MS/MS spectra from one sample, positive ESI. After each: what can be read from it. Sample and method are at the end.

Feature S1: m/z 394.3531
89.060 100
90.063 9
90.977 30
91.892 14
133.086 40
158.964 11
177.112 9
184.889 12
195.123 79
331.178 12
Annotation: Ion C21H48NO5+, likely [M+NH4]+ of C21H44O5; structure open. Likely class: Organooxygen compounds. This scan alone may not settle the call. tR 7.0 min.
Ranked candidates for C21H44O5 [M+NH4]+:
2-[2-[2-(2-tridecoxyethoxy)ethoxy]ethoxy]ethanol, CCCCCCCCCCCCCOCCOCCOCCOCCO 0.14
CCCCCCCCCCCC(C)OCCOCCOCCOCCO (in silico) 0.03
other 0.83
Peak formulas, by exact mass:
195.123 C8H19O5+

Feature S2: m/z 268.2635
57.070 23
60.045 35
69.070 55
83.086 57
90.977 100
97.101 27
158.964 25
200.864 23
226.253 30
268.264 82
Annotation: Tentative composition C17H34NO+. tR 7.1 min.
Ranked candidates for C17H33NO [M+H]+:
N-[(E)-pentadec-2-enyl]acetamide, CCCCCCCCCCCCC=CCNC(C)=O 0.35
other 0.65
Peak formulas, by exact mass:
57.070 C4H9+
60.045 C2H6NO+
69.070 C5H9+
83.086 C6H11+
97.101 C7H13+
226.253 C15H32N+
268.264 C17H34NO+ precursor

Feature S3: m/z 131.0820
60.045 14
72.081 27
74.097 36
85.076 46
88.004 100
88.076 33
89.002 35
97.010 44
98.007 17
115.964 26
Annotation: Ion C5H11N2O2+, likely [M+H]+ of C5H10N2O2; structure open. Much of the strong signal is not assigned to this ion. tR 7.2 min.

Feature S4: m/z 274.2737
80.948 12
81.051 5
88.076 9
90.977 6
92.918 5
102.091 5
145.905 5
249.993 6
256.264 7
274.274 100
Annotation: The ion is C16H36NO2+. This scan alone may not settle the call. tR 7.0 min.

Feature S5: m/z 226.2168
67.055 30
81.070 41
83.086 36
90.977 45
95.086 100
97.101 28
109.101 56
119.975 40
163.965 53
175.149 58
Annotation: Tentative composition C14H28NO+. This spectrum alone may not be enough to confirm it. tR 7.0 min.
Peak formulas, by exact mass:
67.055 C5H7+
81.070 C6H9+
83.086 C6H11+
95.086 C7H11+
97.101 C7H13+
109.101 C8H13+

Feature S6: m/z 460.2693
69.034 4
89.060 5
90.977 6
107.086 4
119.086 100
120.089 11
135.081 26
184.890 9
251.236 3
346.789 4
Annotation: Tentative composition C26H38NO6+. This scan alone may not settle the call. tR 7.0 min.
Peak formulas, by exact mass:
119.086 C9H11+
135.081 C9H11O+

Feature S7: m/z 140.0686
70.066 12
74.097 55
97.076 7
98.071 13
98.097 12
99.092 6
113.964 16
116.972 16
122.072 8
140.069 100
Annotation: Tentative composition C5H11NNaO2+. This spectrum alone may not be enough to confirm it. tR 7.0 min.

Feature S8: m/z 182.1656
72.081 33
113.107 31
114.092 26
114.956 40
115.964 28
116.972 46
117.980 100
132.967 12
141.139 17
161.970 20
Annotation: Tentative composition C10H20N3+. This spectrum alone may not be enough to confirm it. Much of the strong signal is not assigned to this ion. tR 7.2 min.

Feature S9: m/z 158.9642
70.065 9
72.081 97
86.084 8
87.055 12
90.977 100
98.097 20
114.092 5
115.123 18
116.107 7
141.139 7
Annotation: Likely inorganic or metal-containing ion. This scan alone may not settle the call. tR 7.1 min.

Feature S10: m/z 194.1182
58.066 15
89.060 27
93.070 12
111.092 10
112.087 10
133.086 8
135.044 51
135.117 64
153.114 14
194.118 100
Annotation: Tentative composition C11H16NO2+. This scan alone may not settle the call. tR 7.1 min.
Ranked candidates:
(3-carboxyphenyl)methyl-trimethylazanium, C[N+](C)(C)Cc1cccc(C(=O)O)c1 as [M]+ 0.24
(4-carboxyphenyl)methyl-trimethylazanium, C[N+](C)(C)Cc1ccc(C(=O)O)cc1 as [M]+ 0.13
1,3-Benzodioxolylbutanamine, CCC(N)Cc1ccc2c(c1)OCO2 as [M+H]+ 0.05
other 0.58
Peak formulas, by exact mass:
58.066 C3H8N+
93.070 C7H9+
135.044 C8H7O2+
135.117 C10H15+
194.118 C11H16NO2+ precursor

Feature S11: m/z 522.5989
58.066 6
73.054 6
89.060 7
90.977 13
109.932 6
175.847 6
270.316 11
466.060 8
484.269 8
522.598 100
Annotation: The ion is C36H76N+. This scan alone may not settle the call. tR 7.1 min.

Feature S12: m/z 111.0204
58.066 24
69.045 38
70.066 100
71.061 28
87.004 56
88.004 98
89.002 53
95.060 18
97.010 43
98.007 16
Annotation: No confident match or formula. tR 7.0 min.

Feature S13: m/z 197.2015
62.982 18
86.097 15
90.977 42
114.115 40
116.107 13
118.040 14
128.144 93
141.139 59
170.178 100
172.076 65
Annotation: Tentative composition C12H25N2+. Another ion of the same compound would help confirm this. tR 7.1 min.
Peak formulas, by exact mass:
86.097 C5H12N+
128.144 C8H18N+
141.139 C8H17N2+

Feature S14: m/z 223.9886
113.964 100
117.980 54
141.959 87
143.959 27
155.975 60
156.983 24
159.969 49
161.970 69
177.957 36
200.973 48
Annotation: Likely inorganic or metal-containing ion. tR 7.2 min.

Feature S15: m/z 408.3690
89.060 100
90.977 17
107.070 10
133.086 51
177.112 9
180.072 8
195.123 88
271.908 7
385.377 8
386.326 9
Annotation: Ion C22H50NO5+, likely [M+NH4]+ of C22H46O5; structure open. Likely class: Organooxygen compounds. tR 7.0 min.
Ranked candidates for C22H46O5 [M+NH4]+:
2-[2-[2-(2-tetradecoxyethoxy)ethoxy]ethoxy]ethanol, CCCCCCCCCCCCCCOCCOCCOCCOCCO 0.30
CCCCCCCCCCCCC(C)OCCOCCOCCOCCO (in silico) 0.03
other 0.67
Peak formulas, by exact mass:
107.070 C4H11O3+
195.123 C8H19O5+

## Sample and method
Organism: Homo sapiens
Instrument: Q Exactive
Sample metadata: material: serum
Title: U19 T1000 Serum Untargeted Metabolomics
Repository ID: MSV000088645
